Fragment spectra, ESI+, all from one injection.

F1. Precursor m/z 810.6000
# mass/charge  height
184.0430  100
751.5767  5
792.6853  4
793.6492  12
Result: The ion is C46H85NO8P+. Class: Glycerophospholipids. A better scan would help confirm this. RT 1175 s.

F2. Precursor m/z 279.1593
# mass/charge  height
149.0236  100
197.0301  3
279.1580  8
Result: [M+H]+ of C16H22O4; a weak lead is Dibutyl phthalate, CCCCOC(=O)c1ccccc1C(=O)OCCCC or something close to it. Class: Benzene and substituted derivatives. RT 1180 s.
Structure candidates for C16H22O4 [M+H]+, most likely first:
  0.52 Dibutyl phthalate, CCCCOC(=O)c1ccccc1C(=O)OCCCC
  0.07 Diisobutyl phthalate, CC(C)COC(=O)c1ccccc1C(=O)OCC(C)C
  0.05 Octyl hydrogen phthalate, CCCCCCCCOC(=O)c1ccccc1C(=O)O
  0.36 other
Peak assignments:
  m/z 149.0236 C8H5O3+ (loss of C8H18O)
  m/z 279.1580 precursor

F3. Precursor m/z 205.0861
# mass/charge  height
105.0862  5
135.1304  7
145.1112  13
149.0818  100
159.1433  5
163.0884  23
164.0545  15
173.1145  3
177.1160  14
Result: Best ion formula, uncertain: C12H13O3+. A better scan would help confirm this. Some main peaks are unassigned, so the spectrum may be mixed. RT 1186 s.

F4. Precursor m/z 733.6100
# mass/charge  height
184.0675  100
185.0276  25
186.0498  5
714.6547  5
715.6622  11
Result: Best ion formula, uncertain: C42H86O7P+. A better scan would help confirm this. Some main peaks are unassigned, so the spectrum may be mixed. RT 1211 s.

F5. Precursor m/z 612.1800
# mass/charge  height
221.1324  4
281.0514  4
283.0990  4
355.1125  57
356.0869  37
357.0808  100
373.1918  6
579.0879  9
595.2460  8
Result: Likely siloxane background ion. A better scan would help confirm this. RT 1221 s.

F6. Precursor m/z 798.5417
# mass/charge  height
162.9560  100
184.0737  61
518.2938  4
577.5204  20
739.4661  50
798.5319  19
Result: C42H82KNO8P+; most likely C42H82NO8P as [M+K]+. No structure assigned. Class: Glycerophospholipids. RT 1221 s.
Peak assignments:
  m/z 162.9560 C2H5KO4P+
  m/z 577.5204 C37H69O4+
  m/z 739.4661 C39H73KO8P+ (loss of C3H9N)

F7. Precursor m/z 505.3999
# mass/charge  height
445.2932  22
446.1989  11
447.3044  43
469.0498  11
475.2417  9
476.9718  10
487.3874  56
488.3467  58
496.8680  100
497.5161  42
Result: Best ion formula, uncertain: C30H53N2O4+. A better scan would help confirm this. RT 1224 s.

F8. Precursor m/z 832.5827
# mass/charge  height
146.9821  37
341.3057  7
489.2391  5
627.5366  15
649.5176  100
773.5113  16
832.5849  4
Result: Tentatively the lipid PC 38:4 (C46H84NO8P, [M+Na]+). RT 1230 s.
Peak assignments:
  m/z 146.9821 C2H5NaO4P+
  m/z 341.3057 C21H41O3+
  m/z 489.2391 C25H39NaO6P+
  m/z 627.5366 C41H71O4+
  m/z 773.5113 C43H75NaO8P+ (loss of C3H9N)
  m/z 832.5849 precursor

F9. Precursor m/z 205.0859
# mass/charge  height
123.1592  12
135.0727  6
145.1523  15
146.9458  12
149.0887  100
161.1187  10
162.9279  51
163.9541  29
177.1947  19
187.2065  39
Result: The ion is C12H13O3+. A better scan would help confirm this. Some main peaks are unassigned, so the spectrum may be mixed. RT 1238 s.

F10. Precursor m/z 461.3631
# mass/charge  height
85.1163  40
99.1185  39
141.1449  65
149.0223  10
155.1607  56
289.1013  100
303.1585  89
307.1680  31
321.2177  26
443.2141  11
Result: The ion is C29H49O4+. A better scan would help confirm this. Some main peaks are unassigned, so the spectrum may be mixed. RT 1243 s.

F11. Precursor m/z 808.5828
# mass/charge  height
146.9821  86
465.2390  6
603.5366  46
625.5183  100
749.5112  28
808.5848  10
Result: Best ion formula, uncertain: C44H84NNaO8P+. Class: Glycerophospholipids. RT 1244 s.
Peak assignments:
  m/z 146.9821 C2H5NaO4P+
  m/z 465.2390 C23H39NaO6P+
  m/z 603.5366 C39H71O4+
  m/z 749.5112 C41H75NaO8P+ (loss of C3H9N)
  m/z 808.5848 precursor

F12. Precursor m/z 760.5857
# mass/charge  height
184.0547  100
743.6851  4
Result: Best ion formula, uncertain: C42H83NO8P+. A better scan would help confirm this. Some main peaks are unassigned, so the spectrum may be mixed. RT 1251 s.

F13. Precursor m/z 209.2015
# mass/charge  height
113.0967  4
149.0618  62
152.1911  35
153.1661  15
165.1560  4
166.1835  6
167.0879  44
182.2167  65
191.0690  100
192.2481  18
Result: The ion is C13H25N2+. A better scan would help confirm this. RT 1254 s.

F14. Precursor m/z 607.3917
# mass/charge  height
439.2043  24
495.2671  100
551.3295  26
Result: C38H56O4P+; most likely C38H55O4P as [M+H]+. No structure assigned. Class: Organic phosphoric acids and derivatives. RT 1258 s.
Structure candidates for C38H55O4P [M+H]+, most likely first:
  0.16 CC(C)(C)c1ccc(OP(=O)(Oc2ccc(C(C)(C)C)cc2C(C)(C)C)Oc2ccc(C(C)(C)C)cc2C(C)(C)C)cc1 (in silico)
  0.04 (2-tert-butylphenyl) bis(2,4-ditert-butylphenyl) phosphate, CC(C)(C)c1ccc(OP(=O)(Oc2ccccc2C(C)(C)C)Oc2ccc(C(C)(C)C)cc2C(C)(C)C)c(C(C)(C)C)c1
  0.80 other
Peak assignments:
  m/z 439.2043 C26H32O4P+ (loss of C12H24)
  m/z 495.2671 C30H40O4P+ (loss of C8H16)
  m/z 551.3295 C34H48O4P+ (loss of C4H8)

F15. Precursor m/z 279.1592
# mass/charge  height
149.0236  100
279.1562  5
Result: C16H23O4+; most likely C16H22O4 as [M+H]+. No structure assigned. Class: Benzene and substituted derivatives. RT 1260 s.
Structure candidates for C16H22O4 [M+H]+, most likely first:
  0.30 Dibutyl phthalate, CCCCOC(=O)c1ccccc1C(=O)OCCCC
  0.07 Diisobutyl phthalate, CC(C)COC(=O)c1ccccc1C(=O)OCC(C)C
  0.07 Octyl hydrogen phthalate, CCCCCCCCOC(=O)c1ccccc1C(=O)O
  0.56 other
Peak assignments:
  m/z 149.0236 C8H5O3+ (loss of C8H18O)
  m/z 279.1562 precursor

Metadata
Instrument: LTQ Velos ETD
Run type: pooled QC
Method: lipidomics LC-MS/MS positive mode
Project: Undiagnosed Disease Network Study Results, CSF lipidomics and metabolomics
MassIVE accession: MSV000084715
